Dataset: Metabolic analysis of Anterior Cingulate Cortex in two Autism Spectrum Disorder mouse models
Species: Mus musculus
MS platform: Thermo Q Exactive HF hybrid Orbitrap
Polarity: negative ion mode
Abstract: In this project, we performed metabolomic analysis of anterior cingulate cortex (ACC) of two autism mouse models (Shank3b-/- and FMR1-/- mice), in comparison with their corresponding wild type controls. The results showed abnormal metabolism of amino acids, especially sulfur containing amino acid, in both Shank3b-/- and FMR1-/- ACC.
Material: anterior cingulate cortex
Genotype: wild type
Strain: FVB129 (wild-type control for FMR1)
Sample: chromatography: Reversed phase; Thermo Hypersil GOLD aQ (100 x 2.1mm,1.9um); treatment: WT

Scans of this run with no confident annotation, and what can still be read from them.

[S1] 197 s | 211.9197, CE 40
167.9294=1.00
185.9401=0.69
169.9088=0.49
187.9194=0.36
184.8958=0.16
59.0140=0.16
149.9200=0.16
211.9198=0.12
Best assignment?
Reads as inorganic or metal-containing ion. (p = 0.80)

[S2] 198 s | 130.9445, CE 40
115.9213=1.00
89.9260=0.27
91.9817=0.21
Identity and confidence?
Reads as inorganic or metal-containing ion. A better scan would help confirm this. (p = 0.78)

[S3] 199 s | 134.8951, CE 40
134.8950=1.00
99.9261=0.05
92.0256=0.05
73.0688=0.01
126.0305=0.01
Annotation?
Reads as inorganic or metal-containing ion. A better scan would help confirm this. (p = 0.77)

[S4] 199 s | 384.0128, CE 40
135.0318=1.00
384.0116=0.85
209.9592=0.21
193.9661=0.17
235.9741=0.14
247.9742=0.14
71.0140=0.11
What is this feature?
Formula: undetermined. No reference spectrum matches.

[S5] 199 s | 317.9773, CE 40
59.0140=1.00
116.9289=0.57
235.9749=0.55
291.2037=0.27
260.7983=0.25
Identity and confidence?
Probably not a sample metabolite as such: salt cluster ion, C6H11NO8PNaK-. A better scan would help confirm this. (p = 0.81)

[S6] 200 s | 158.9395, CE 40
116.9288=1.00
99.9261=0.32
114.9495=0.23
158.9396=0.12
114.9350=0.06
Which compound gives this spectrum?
Reads as inorganic or metal-containing ion. (p = 0.80)

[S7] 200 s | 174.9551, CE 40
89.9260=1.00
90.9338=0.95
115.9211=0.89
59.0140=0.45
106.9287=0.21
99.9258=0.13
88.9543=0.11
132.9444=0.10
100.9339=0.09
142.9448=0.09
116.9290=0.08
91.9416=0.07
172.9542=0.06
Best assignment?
Reads as inorganic or metal-containing ion. (p = 0.80)

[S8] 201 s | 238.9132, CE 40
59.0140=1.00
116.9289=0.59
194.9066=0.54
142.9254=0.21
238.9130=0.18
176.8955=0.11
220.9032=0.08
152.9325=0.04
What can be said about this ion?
Reads as inorganic or metal-containing ion. (p = 0.80) The spectrum may be mixed.

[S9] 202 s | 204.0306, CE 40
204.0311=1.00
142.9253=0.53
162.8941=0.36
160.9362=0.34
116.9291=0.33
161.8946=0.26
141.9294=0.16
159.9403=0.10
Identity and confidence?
Reads as inorganic or metal-containing ion. (p = 0.80)

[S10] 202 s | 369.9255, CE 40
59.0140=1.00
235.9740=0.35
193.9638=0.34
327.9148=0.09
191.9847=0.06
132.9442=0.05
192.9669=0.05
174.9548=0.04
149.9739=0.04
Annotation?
Reads as inorganic or metal-containing ion. (p = 0.80)

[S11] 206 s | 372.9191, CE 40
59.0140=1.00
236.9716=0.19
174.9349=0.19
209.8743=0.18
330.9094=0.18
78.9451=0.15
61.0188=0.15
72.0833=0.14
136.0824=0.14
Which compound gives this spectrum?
Mass differences fit C2H2O to 330.9094. Formula: undetermined. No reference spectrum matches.

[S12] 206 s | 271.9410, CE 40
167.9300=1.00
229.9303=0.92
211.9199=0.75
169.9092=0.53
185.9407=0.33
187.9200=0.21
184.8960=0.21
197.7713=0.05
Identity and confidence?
Reads as inorganic or metal-containing ion. (p = 0.80)

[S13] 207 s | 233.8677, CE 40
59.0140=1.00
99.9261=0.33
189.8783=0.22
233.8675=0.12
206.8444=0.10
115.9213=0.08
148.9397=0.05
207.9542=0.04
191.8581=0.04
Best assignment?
Reads as inorganic or metal-containing ion. (p = 0.80)

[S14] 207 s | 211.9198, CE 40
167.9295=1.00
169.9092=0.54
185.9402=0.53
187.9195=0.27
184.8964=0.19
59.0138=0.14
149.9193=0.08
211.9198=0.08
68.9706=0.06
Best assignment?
Reads as inorganic or metal-containing ion. (p = 0.80)

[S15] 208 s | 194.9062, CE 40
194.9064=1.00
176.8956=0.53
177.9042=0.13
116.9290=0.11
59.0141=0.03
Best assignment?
Reads as inorganic or metal-containing ion. (p = 0.80)

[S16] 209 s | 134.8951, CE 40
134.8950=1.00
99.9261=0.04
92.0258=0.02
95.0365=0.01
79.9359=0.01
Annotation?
Reads as inorganic or metal-containing ion. A better scan would help confirm this. (p = 0.74)

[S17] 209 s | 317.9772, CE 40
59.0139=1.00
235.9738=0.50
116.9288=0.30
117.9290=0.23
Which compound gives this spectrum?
Reads as inorganic or metal-containing ion. (p = 0.80)

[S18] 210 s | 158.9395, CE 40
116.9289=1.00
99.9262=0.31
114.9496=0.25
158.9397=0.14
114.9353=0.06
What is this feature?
Reads as inorganic or metal-containing ion. (p = 0.80)

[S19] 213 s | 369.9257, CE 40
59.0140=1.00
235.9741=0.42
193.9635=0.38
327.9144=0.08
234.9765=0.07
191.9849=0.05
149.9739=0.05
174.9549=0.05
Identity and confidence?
Reads as inorganic or metal-containing ion. (p = 0.80)

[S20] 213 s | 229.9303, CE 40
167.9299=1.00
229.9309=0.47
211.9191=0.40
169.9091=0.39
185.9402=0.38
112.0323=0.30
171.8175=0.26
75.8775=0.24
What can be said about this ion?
Reads as inorganic or metal-containing ion. (p = 0.80)

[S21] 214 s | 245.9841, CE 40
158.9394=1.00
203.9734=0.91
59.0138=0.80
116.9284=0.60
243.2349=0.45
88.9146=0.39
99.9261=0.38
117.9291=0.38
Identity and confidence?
Reads as inorganic or metal-containing ion. (p = 0.80)

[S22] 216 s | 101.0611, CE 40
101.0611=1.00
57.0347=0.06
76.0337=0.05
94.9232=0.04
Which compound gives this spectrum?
C5H9O2-; most likely C5H10O2 as [M-H]-. No structure assigned.

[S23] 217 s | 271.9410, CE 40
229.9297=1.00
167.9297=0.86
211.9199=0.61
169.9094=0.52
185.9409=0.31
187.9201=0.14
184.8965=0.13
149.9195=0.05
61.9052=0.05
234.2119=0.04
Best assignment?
Reads as inorganic or metal-containing ion. (p = 0.80)

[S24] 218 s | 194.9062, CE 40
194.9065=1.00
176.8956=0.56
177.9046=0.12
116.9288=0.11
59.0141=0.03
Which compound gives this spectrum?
Reads as inorganic or metal-containing ion. (p = 0.80)

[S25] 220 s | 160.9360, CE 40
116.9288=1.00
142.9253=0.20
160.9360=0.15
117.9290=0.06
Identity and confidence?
Reads as inorganic or metal-containing ion. (p = 0.80)
